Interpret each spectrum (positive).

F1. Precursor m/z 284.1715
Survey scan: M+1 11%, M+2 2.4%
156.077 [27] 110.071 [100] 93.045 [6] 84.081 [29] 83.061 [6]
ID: Tentatively Histidinyl-Lysine, NCCCCC(NC(=O)C(N)Cc1c[nH]cn1)C(=O)O or a related isomer (C12H21N5O3, [M+H]+). Elutes at 16.9 min. CE 50.
Chance of each structure for C12H21N5O3 [M+H]+: Histidinyl-Lysine, NCCCCC(NC(=O)C(N)Cc1c[nH]cn1)C(=O)O, p=33% | lysylhistidine, NCCCCC(N)C(=O)NC(Cc1cnc[nH]1)C(=O)O, p=14% | something else, p=53%
Peaks: 83.061 C4H7N2+ | 84.081 C5H10N+ | 93.045 C5H5N2+ | 110.071 C5H8N3+ | 156.077 C6H10N3O2+

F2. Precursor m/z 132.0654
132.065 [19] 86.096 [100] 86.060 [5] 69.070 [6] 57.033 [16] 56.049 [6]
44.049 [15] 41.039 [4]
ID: Composition C5H10NO3+; not identified further. Some main peaks are unassigned, so the spectrum may be mixed. The spectrum may be mixed. Elutes at 16.9 min. CE 50.

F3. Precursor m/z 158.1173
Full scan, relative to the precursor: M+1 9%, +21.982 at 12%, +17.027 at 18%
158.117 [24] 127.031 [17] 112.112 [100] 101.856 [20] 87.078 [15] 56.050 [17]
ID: C8H16NO2+; most likely C8H15NO2 as [M+H]+. No structure assigned. Elutes at 16.9 min. CE 50.
Peaks: 56.050 C3H6N+ | 112.112 C7H14N+ loss of CH2O2 | 158.117 precursor

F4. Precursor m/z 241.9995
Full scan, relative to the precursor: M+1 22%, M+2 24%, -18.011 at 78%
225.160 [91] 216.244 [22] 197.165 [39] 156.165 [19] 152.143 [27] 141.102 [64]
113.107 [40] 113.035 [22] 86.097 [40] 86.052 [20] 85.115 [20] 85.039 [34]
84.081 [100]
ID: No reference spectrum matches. No confident formula. Elutes at 16.9 min. CE 50.

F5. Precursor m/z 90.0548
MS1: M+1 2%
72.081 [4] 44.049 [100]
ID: [M+H]+ of C3H7NO2; best candidate, uncertain: Alanine, CC(N)C(=O)O. Class: Carboxylic acids and derivatives. Elutes at 16.9 min. CE 50.
Chance of each structure for C3H7NO2 [M+H]+: Alanine, CC(N)C(=O)O, p=51% | Sarcosine, CNCC(=O)O, p=13% | something else, p=36%
Peaks: 44.049 C2H6N+ loss of CH2O2

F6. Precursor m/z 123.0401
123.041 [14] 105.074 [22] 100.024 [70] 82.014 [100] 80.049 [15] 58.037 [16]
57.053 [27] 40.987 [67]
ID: Probably not a sample metabolite as such: magnesium adduct ion, MgC4H7N2O+. The spectrum may be mixed. Elutes at 16.8 min. CE 50.

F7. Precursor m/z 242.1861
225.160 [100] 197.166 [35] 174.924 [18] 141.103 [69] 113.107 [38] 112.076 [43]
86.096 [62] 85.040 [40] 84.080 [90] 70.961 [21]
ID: C12H24N3O2+; most likely C12H23N3O2 as [M+H]+. No structure assigned. The spectrum may be mixed. Elutes at 16.9 min. CE 50.
Chance of each structure for C12H23N3O2 [M+H]+: 3-(4-aminobutyl)-6-(2-methylpropyl)piperazine-2,5-dione, CC(C)CC1NC(=O)C(CCCCN)NC1=O, p=34% | 3-(4-aminobutyl)-6-[(2S)-butan-2-yl]piperazine-2,5-dione, CCC(C)C1NC(=O)C(CCCCN)NC1=O (in silico), p=12% | something else, p=54%
Peaks: 84.080 C5H10N+ | 85.040 C3H5N2O+ | 86.096 C5H12N+ | 112.076 C6H10NO+ | 113.107 C6H13N2+ | 141.103 C7H13N2O+ | 225.160 C12H21N2O2+ loss of NH3

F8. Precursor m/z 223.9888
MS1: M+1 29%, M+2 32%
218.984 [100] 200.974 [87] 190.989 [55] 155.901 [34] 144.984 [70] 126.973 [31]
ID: Reads as inorganic or metal-containing ion. Elutes at 16.9 min. CE 50.

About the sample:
Acquired on: Thermo Orbitrap Exploris 240
Run type: pooled QC
Run details: material: Bacterial cells
Data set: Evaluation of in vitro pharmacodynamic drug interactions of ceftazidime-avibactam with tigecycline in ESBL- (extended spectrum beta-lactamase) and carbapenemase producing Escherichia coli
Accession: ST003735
